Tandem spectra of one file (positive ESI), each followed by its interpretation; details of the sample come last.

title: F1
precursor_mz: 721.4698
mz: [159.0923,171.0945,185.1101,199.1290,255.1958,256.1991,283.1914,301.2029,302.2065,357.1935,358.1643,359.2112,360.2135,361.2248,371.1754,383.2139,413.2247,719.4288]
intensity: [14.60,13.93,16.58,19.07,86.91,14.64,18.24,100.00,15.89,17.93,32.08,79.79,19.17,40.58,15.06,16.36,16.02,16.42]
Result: Low-mass fragments fit 159.0923 C10H11N2+. Formula: undetermined. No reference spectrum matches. RT 362 s.

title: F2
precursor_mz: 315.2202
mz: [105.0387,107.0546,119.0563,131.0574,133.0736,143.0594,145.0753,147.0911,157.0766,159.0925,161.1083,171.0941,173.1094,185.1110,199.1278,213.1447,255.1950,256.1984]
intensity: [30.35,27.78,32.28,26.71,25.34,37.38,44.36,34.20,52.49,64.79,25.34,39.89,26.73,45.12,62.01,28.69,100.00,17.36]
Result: Low-mass fragments fit 157.0766 C10H9N2+. Formula: undetermined. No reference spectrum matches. RT 398 s.

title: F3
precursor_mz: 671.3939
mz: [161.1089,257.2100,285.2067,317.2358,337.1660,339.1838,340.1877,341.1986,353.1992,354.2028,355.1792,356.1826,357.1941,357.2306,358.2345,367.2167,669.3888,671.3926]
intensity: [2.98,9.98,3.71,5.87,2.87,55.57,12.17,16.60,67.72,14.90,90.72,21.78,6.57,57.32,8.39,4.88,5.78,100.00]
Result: Ion formula probably C40H56NaO7+. Another ion of the same compound would help confirm this. RT 378 s.

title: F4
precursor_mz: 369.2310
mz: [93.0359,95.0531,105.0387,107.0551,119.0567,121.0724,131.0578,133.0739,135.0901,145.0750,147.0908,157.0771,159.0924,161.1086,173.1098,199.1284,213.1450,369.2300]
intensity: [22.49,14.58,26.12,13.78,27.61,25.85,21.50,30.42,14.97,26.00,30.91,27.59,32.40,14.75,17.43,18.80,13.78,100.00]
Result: Formula: undetermined. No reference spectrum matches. RT 399 s.

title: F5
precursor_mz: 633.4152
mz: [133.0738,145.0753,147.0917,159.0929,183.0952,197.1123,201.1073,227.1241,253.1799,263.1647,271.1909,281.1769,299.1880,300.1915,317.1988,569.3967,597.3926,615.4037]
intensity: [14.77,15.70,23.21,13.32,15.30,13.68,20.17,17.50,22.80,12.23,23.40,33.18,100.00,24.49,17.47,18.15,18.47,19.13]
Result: Ion formula C40H57O6+; adduct and structure open. Another ion of the same compound would help confirm this. RT 367 s.

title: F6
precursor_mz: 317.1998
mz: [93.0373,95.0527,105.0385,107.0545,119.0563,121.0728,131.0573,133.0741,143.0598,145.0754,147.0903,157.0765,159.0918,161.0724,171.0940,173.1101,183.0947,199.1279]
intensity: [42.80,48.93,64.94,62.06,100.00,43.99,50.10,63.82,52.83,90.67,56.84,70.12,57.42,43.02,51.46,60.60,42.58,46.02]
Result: Low-mass fragments fit 159.0918 C10H11N2+, 157.0765 C10H9N2+, 143.0598 C9H7N2+. Formula: undetermined. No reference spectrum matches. RT 384 s.

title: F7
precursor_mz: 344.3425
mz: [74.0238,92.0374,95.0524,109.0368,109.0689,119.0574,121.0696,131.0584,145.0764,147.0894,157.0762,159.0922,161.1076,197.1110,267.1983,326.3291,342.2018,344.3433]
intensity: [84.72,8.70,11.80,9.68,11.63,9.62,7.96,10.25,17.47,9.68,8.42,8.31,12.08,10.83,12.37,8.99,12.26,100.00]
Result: Low-mass fragments fit 74.0238 C2H4NO2+. Formula: undetermined. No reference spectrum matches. RT 408 s.

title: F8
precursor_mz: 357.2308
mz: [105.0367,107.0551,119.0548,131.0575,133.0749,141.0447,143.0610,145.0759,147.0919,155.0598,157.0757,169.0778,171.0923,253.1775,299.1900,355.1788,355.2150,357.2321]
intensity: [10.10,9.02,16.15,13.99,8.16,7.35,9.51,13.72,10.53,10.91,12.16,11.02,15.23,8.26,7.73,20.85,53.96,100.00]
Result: Low-mass fragments fit 171.0923 C11H11N2+, 157.0757 C10H9N2+, 147.0919 C9H11N2+, 145.0759 C9H9N2+, 143.0610 C9H7N2+, 141.0447 C9H5N2+. Formula: undetermined. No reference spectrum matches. RT 425 s.

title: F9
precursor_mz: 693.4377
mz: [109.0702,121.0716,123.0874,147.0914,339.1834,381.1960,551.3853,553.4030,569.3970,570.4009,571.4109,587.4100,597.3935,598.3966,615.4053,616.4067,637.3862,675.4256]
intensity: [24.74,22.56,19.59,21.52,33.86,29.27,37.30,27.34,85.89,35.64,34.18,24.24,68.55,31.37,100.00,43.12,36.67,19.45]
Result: Ion formula probably C42H61O8+. RT 405 s.

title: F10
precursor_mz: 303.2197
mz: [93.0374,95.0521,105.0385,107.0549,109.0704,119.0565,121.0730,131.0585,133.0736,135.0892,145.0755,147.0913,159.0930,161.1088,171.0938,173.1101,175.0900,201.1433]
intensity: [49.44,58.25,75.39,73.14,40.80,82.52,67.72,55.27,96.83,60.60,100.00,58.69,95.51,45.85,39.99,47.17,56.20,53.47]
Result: Formula: undetermined. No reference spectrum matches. RT 410 s.

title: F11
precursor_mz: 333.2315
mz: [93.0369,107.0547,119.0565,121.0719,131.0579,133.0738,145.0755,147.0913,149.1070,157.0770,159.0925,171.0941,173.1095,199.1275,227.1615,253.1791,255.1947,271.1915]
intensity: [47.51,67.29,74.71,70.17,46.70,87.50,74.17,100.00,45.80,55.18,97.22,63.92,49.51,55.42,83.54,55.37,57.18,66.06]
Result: Low-mass fragments fit 149.1070 C9H13N2+, 147.0913 C9H11N2+, 145.0755 C9H9N2+. Formula: undetermined. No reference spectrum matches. RT 367 s.

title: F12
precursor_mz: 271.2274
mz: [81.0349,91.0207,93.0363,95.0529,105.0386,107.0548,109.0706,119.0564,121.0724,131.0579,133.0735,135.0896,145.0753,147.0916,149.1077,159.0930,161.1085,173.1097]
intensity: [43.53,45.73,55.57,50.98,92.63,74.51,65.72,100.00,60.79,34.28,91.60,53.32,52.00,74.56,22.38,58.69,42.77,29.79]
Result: Formula: undetermined. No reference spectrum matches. RT 412 s.

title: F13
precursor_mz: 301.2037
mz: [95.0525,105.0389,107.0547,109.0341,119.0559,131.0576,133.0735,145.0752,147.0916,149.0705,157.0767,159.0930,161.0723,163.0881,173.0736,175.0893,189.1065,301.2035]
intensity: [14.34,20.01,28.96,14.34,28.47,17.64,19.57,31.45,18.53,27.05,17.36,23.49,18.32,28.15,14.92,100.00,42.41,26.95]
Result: Low-mass fragments fit 147.0916 C9H11N2+. Formula: undetermined. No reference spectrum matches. RT 405 s.

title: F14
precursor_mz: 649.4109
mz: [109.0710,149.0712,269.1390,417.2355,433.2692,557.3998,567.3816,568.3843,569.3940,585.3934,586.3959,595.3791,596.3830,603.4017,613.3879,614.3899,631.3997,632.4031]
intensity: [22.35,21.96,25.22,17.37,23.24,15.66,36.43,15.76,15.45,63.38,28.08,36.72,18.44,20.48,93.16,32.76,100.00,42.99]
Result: Ion formula probably C40H57O7+. RT 377 s.

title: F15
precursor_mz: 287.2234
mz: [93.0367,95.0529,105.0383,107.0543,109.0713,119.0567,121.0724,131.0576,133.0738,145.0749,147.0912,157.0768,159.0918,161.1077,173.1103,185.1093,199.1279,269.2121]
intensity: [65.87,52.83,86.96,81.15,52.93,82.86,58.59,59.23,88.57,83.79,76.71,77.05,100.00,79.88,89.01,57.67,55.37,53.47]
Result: Mass differences fit H2O to 269.2121. Low-mass fragments fit 161.1077 C10H13N2+, 159.0918 C10H11N2+, 147.0912 C9H11N2+. Formula: undetermined. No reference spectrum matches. RT 400 s.

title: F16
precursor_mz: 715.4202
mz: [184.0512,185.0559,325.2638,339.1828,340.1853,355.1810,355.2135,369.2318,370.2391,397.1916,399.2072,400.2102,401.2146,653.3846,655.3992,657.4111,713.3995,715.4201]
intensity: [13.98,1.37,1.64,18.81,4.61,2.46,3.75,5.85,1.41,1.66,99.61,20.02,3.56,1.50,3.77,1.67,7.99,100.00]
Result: Ion formula probably C42H60NaO8+. Another ion of the same compound would help confirm this. RT 405 s.

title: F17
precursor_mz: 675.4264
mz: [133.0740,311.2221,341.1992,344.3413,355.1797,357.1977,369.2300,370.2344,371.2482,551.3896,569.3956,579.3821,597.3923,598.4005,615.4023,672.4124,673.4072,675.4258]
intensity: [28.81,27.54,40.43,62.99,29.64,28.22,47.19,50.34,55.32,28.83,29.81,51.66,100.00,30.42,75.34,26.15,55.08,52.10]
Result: Ion formula probably C42H59O7+. This scan alone may not settle the call. RT 407 s.

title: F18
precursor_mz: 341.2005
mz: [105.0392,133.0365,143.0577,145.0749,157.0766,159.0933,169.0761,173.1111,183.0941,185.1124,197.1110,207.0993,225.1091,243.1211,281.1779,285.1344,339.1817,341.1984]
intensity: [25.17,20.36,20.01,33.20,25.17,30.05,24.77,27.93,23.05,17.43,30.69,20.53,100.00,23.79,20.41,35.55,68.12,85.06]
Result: Mass differences fit C2H4O2 to 281.1779. Low-mass fragments fit 157.0766 C10H9N2+. Formula: undetermined. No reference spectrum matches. RT 370 s.

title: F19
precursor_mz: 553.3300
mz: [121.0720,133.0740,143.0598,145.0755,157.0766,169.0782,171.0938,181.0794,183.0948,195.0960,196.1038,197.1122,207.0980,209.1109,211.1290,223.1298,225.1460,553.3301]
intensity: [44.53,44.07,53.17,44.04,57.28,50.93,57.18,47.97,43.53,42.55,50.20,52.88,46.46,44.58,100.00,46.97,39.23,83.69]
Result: Low-mass fragments fit 157.0766 C10H9N2+, 145.0755 C9H9N2+, 143.0598 C9H7N2+. Formula: undetermined. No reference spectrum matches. RT 410 s.

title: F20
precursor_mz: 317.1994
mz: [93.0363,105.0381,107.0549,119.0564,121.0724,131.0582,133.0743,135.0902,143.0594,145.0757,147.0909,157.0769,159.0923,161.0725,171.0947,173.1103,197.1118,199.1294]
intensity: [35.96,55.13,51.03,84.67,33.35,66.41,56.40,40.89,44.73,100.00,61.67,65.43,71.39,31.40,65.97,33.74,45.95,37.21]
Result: Low-mass fragments fit 145.0757 C9H9N2+. Formula: undetermined. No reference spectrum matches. RT 364 s.

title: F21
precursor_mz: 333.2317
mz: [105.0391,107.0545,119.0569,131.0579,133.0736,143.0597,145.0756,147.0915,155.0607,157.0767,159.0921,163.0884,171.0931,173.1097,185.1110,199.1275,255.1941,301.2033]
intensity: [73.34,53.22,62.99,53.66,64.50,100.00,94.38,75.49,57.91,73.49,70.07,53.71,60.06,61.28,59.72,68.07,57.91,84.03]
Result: Low-mass fragments fit 159.0921 C10H11N2+, 155.0607 C10H7N2+, 147.0915 C9H11N2+, 145.0756 C9H9N2+. Formula: undetermined. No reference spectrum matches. RT 392 s.

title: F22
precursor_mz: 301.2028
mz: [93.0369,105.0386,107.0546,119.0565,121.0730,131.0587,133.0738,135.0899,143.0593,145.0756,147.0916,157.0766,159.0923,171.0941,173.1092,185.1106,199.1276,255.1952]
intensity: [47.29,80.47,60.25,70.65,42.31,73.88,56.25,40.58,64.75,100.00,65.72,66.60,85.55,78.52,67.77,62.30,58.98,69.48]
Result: Low-mass fragments fit 157.0766 C10H9N2+, 147.0916 C9H11N2+, 145.0756 C9H9N2+. Formula: undetermined. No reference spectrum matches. RT 363 s.

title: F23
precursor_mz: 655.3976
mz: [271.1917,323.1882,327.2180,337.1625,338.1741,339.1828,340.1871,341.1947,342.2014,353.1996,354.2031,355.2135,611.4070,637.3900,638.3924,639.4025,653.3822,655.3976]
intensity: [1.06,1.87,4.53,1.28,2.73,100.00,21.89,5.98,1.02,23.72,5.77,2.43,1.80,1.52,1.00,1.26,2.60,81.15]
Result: Ion formula C40H56NaO6+; adduct and structure open. RT 370 s.

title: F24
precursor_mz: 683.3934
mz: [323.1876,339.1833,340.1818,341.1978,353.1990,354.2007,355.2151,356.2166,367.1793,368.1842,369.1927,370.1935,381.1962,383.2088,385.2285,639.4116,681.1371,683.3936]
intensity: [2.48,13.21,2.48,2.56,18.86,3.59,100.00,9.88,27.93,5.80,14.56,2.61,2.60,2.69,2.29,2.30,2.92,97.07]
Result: Formula: undetermined. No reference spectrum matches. RT 390 s.

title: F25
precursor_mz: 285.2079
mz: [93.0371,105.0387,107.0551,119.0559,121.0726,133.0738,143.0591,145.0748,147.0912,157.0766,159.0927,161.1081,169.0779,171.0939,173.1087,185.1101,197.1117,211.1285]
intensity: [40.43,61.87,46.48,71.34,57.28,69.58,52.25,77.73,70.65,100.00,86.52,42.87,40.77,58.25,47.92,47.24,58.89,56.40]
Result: Low-mass fragments fit 157.0766 C10H9N2+, 147.0912 C9H11N2+. Formula: undetermined. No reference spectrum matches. RT 385 s.

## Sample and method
Organism or sample type: Sarcophyton glaucum
Acquired on: maXis
Study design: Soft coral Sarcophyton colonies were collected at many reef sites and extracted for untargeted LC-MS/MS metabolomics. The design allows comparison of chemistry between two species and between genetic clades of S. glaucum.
Sample metadata: material: soft coral tissue, dried; latitude and longitude as deposited: 7.54 N, 134.47 E; extract: dichloromethane-methanol (1:1); genotype: clade F; method: C18 reverse phase, ESI positive, maXis
Data set: Sarcophyton coral samples from Palau
Keywords: coral
